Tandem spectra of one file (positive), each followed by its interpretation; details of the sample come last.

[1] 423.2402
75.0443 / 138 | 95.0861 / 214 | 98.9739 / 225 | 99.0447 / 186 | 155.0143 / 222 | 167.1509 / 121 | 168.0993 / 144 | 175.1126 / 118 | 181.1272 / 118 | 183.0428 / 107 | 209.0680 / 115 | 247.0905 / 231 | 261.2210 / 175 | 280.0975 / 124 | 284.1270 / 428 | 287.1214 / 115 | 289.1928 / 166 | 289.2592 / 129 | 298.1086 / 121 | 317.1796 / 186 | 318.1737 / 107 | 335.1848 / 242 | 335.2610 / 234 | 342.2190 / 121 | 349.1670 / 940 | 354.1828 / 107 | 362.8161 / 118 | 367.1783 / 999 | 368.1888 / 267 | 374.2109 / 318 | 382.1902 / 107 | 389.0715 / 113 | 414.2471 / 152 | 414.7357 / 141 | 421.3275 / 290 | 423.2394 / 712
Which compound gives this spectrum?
Neutral losses: C4H8 to 367.1783. By mass alone: 99.0447 C5H7O2+, 95.0861 C7H11+, 75.0443 C3H7O2+. tR 9.6 min.

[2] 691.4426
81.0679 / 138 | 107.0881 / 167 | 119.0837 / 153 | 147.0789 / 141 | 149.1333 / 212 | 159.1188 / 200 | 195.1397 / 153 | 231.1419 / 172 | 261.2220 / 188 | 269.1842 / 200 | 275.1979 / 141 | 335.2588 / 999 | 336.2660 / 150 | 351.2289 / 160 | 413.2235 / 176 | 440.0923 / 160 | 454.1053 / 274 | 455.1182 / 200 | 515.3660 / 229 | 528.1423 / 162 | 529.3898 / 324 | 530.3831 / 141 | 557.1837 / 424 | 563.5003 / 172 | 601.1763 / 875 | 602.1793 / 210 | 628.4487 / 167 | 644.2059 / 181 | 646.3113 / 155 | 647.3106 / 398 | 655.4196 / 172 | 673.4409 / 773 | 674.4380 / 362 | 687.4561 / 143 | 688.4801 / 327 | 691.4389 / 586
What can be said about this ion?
Best ion formula, uncertain: C39H63O10+. This scan alone may not settle the call. Much of the strong signal is not assigned to this ion. tR 9.6 min.

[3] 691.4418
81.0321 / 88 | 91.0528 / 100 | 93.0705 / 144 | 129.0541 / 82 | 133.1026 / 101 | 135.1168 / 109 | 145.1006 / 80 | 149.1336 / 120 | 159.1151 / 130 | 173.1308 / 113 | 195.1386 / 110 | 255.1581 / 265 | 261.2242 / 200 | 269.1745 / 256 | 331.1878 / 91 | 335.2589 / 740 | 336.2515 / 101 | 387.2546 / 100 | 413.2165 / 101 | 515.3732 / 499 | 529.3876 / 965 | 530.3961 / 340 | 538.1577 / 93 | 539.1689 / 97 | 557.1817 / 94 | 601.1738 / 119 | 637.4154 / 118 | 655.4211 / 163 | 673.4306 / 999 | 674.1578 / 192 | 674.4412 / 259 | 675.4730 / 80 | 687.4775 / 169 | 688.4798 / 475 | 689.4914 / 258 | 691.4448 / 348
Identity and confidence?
Best ion formula, uncertain: C39H63O10+. This scan alone may not settle the call. (p = 0.79). tR 9.6 min.
Annotated peaks: 93.0705 C7H9+; 129.0541 C6H9O3+; 135.1168 C10H15+; 145.1006 C11H13+; 195.1386 C12H19O2+; 255.1581 C14H23O4+; 269.1745 C15H25O4+; 335.2589 C21H35O3+; 387.2546 C24H35O4+; 413.2165 C21H33O8+; 515.3732 C32H51O5+ loss of C7H12O5; 529.3876 C33H53O5+ loss of C6H10O5; 530.3961 C33H54O5+•; 655.4211 C39H59O8+ loss of 2 H2O; 673.4306 C39H61O9+ loss of H2O; 674.4412 C39H62O9+•; 691.4448 C39H63O10+ precursor

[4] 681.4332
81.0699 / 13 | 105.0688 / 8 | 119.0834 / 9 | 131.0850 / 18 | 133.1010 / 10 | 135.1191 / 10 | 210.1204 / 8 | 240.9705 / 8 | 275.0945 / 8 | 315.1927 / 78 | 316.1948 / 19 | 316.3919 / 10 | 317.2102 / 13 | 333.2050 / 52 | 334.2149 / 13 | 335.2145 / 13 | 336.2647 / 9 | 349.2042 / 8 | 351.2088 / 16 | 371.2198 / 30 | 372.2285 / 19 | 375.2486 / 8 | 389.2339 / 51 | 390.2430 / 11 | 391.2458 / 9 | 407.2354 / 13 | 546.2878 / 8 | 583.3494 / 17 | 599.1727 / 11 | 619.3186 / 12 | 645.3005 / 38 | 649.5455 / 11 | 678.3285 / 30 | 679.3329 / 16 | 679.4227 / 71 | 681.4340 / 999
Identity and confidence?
Best ion formula, uncertain: C39H62NaO8+. This scan alone may not settle the call. (p = 0.80). tR 9.6 min.
Annotated peaks: 81.0699 C6H9+; 131.0850 C10H11+; 133.1010 C10H13+; 315.1927 C18H28NaO3+; 334.2149 C20H30O4+•; 375.2486 C21H36NaO4+; 389.2339 C23H33O5+; 681.4340 C39H62NaO8+ precursor

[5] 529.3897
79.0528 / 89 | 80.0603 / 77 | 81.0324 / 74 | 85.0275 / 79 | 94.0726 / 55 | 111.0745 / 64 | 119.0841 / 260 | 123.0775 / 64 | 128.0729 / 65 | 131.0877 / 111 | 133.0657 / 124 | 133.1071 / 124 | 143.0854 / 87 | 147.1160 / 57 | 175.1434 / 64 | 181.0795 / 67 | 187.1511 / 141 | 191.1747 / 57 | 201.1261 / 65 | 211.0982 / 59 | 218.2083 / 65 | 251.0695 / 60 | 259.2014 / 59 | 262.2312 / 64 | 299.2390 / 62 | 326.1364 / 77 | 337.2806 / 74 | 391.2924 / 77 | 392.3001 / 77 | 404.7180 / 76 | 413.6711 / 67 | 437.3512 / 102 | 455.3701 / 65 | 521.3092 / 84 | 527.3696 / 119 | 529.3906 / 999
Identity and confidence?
Best ion formula, uncertain: C33H53O5+. tR 9.6 min.

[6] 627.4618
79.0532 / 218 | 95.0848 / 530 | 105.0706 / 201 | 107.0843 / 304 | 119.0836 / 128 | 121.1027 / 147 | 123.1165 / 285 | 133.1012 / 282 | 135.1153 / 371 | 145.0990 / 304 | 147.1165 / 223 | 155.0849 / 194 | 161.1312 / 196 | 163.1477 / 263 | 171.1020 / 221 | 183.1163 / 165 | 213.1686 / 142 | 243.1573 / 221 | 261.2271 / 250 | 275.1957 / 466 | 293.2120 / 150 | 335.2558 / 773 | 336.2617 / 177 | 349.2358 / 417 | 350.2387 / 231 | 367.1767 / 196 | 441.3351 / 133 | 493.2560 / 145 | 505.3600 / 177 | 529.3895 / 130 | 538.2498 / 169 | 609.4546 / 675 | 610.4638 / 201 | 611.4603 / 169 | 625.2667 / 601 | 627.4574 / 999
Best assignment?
Best ion formula, uncertain: C39H63O6+. tR 9.6 min.

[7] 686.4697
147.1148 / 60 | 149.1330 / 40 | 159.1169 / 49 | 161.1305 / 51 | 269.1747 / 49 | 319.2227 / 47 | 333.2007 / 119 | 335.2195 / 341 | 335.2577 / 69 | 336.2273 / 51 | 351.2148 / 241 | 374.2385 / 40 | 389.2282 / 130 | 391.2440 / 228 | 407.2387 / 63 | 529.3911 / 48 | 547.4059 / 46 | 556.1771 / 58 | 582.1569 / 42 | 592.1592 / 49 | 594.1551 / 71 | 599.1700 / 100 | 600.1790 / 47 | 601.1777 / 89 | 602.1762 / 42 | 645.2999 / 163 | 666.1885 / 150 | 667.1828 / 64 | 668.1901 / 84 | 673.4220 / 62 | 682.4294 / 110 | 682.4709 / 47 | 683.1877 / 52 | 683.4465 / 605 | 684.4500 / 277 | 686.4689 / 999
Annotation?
By mass alone: 159.1169 C12H15+, 149.1330 C11H17+. tR 9.6 min.

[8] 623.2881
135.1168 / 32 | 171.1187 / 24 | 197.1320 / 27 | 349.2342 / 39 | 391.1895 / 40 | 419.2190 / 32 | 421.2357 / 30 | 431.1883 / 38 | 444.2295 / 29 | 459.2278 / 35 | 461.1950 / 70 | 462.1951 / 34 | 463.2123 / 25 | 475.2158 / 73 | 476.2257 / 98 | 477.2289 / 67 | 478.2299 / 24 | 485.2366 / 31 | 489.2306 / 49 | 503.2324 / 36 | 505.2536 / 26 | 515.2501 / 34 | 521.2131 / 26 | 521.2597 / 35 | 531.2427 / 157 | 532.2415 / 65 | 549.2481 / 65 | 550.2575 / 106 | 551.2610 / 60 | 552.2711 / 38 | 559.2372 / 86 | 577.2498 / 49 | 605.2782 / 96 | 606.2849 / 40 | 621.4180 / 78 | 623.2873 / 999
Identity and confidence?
Best ion formula, uncertain: C36H39N4O6+. This scan alone may not settle the call. (p = 0.84). tR 9.5 min.
Annotated peaks: 135.1168 C10H15+; 197.1320 C15H17+; 419.2190 C22H31N2O6+; 459.2278 C28H31N2O4+ loss of C8H8N2O2; 462.1951 C33H24N3+ loss of C3H15NO6; 475.2158 C35H27N2+ loss of CH12N2O6; 476.2257 C35H28N2+•; 477.2289 C30H29N4O2+ loss of C6H10O4; 485.2366 C25H33N4O6+ loss of C11H6; 489.2306 C31H29N4O2+ loss of C5H10O4; 503.2324 C33H31N2O3+ loss of C3H8N2O3; 531.2427 C35H33NO4+•; 532.2415 C30H34N3O6+ loss of C6H5N; 549.2481 C33H33N4O4+ loss of C3H6O2; 550.2575 C35H36NO5+ loss of CH3N3O; 552.2711 C35H38NO5+ loss of CHN3O; 605.2782 C36H37N4O5+ loss of H2O; 606.2849 C36H38N4O5+•; 623.2873 C36H39N4O6+ precursor

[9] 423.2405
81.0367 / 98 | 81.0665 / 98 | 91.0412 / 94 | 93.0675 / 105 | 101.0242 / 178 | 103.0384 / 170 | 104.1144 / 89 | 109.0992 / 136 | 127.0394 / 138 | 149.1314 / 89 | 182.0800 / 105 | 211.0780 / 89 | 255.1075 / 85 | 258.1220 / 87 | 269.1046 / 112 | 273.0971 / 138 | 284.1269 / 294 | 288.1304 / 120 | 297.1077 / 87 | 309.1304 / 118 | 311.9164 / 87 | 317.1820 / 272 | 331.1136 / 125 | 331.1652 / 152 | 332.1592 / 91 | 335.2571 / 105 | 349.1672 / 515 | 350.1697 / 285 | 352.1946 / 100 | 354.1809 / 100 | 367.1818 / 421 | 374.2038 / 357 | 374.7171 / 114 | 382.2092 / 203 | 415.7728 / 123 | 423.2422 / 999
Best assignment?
By mass alone: 127.0394 C6H7O3+, 103.0384 C4H7O3+, 101.0242 C4H5O3+. tR 9.5 min.

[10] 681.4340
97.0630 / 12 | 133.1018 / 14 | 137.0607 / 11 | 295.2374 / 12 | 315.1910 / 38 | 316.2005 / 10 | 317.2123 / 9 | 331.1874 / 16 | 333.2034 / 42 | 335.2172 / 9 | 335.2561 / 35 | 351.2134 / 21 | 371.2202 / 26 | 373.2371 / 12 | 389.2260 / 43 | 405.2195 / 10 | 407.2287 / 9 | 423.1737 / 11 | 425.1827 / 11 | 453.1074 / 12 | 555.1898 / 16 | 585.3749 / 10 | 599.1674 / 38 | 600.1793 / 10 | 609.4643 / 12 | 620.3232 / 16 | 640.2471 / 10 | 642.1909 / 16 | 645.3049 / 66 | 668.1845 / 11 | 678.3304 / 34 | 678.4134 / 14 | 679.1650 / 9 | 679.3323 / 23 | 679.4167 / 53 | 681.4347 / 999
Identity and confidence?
Best ion formula, uncertain: C39H62NaO8+. This scan alone may not settle the call. tR 9.6 min.

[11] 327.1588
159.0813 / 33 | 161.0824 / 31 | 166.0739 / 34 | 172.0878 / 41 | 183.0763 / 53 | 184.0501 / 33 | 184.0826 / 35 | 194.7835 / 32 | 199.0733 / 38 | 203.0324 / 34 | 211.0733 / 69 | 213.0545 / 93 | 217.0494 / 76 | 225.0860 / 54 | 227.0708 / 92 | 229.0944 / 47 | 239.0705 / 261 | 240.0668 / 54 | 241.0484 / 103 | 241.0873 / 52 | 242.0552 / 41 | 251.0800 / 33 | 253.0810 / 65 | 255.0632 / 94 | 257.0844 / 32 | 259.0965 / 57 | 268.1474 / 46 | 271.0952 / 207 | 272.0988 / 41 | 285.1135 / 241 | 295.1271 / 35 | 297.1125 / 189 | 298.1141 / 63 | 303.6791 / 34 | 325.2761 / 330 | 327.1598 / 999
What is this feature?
Likely formula C20H22O4 ([M+H]+, ion C20H23O4+). (p = 0.96). tR 9.5 min.
Chance of each structure for C20H22O4 [M+H]+: Dentatin, C=CC(C)(C)c1c2c(c(OC)c3ccc(=O)oc13)C=CC(C)(C)O2 (37%); C=CC(C)(C)c1c(OC)c2c(c3ccc(=O)oc13)OC(C)(C)C=C2 (25%); something else (38%)
Annotated peaks: 159.0813 C11H11O+ loss of C9H12O3; 172.0878 C12H12O+•; 213.0545 C13H9O3+ loss of C7H14O; 217.0494 C12H9O4+ loss of C8H14; 227.0708 C14H11O3+ loss of C6H12O; 239.0705 C15H11O3+ loss of C5H12O; 241.0484 C14H9O4+ loss of C6H14; 259.0965 C15H15O4+ loss of C5H8; 271.0952 C16H15O4+ loss of C4H8; 285.1135 C17H17O4+ loss of C3H6; 297.1125 C18H17O4+ loss of C2H6; 327.1598 C20H23O4+ precursor

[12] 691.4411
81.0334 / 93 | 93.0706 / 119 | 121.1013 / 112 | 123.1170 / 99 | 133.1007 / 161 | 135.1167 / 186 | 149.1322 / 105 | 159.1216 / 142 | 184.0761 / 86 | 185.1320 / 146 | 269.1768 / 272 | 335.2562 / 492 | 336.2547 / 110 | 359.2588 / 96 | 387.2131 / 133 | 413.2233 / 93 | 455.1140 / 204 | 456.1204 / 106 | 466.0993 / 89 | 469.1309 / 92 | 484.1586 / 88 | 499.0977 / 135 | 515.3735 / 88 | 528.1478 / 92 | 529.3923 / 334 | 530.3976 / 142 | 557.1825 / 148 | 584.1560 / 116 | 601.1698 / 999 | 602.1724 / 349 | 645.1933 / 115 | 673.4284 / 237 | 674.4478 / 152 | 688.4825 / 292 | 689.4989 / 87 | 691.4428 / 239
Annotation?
Best ion formula, uncertain: C39H63O10+. This scan alone may not settle the call. Much of the strong signal is not assigned to this ion. tR 9.6 min.

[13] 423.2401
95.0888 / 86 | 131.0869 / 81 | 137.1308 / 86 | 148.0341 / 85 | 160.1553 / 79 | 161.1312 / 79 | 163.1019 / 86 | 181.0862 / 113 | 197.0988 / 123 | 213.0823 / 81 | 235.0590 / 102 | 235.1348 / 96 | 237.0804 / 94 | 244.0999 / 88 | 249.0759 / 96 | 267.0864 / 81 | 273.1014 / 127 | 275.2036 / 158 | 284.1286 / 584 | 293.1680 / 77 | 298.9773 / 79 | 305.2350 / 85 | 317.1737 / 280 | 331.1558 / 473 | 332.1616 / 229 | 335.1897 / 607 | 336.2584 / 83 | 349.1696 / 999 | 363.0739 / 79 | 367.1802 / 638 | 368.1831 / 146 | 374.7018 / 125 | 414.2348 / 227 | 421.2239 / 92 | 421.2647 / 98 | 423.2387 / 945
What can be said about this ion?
By mass alone: 160.1553 C6H18N5+. tR 9.5 min.

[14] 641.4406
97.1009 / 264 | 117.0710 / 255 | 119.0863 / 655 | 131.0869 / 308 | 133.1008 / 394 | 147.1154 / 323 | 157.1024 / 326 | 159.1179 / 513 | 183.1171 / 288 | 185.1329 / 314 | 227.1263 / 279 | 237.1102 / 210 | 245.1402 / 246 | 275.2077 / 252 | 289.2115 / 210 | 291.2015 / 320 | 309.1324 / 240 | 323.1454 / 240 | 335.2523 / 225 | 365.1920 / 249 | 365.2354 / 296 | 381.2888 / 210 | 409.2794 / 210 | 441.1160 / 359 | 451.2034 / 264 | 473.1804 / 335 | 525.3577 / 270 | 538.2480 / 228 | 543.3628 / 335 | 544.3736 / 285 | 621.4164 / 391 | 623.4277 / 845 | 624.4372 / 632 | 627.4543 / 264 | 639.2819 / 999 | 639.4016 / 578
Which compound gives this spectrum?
Best ion formula, uncertain: C39H61O7+. tR 9.6 min.

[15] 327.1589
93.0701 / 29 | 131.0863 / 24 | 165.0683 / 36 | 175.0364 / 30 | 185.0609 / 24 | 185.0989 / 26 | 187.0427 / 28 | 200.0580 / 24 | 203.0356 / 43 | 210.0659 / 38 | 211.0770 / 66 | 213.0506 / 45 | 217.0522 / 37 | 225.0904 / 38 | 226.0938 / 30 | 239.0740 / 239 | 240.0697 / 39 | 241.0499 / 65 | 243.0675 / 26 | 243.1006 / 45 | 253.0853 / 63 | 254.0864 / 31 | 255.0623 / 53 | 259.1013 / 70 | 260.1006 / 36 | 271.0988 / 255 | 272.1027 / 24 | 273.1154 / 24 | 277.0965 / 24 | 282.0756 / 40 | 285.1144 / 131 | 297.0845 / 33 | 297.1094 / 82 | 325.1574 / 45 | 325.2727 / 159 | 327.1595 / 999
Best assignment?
The ion is C20H23O4+. This scan alone may not settle the call. tR 9.6 min.

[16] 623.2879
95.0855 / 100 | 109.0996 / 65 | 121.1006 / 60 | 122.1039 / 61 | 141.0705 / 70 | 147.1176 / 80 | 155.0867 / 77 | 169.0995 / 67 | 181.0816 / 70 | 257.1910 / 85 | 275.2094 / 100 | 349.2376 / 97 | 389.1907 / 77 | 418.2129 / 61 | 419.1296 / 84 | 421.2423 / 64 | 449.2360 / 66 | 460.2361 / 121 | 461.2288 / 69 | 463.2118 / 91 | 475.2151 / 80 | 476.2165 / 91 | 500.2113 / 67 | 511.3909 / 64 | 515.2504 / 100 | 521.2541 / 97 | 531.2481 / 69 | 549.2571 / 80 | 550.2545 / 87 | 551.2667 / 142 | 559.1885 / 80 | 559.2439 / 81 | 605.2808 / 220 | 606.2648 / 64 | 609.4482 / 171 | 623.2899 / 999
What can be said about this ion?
Best ion formula, uncertain: C36H39N4O6+. This scan alone may not settle the call. (p = 0.84). tR 9.6 min.
Annotated peaks: 95.0855 C7H11+; 121.1006 C9H13+; 141.0705 C11H9+; 147.1176 C11H15+; 181.0816 C5H13N2O5+; 257.1910 C18H25O+; 389.1907 C29H25O+; 418.2129 C25H28N3O3+; 419.1296 C28H19O4+; 461.2288 C27H31N3O4+•; 476.2165 C27H30N3O5+ loss of C9H9NO; 500.2113 C33H28N2O3+•; 521.2541 C32H33N4O3+ loss of C4H6O3; 531.2481 C31H35N2O6+ loss of C5H4N2; 550.2545 C33H34N4O4+•; 551.2667 C33H35N4O4+ loss of C3H4O2; 559.2439 C35H33N3O4+•; 623.2899 C36H39N4O6+ precursor

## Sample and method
Organism or sample type: Citrus sinensis
Acquired on: maXis 4G
Preparation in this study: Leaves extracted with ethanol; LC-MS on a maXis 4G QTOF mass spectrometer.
Extract: ethanol
Method: maXis 4G LC-MS
Material: leaf
Project: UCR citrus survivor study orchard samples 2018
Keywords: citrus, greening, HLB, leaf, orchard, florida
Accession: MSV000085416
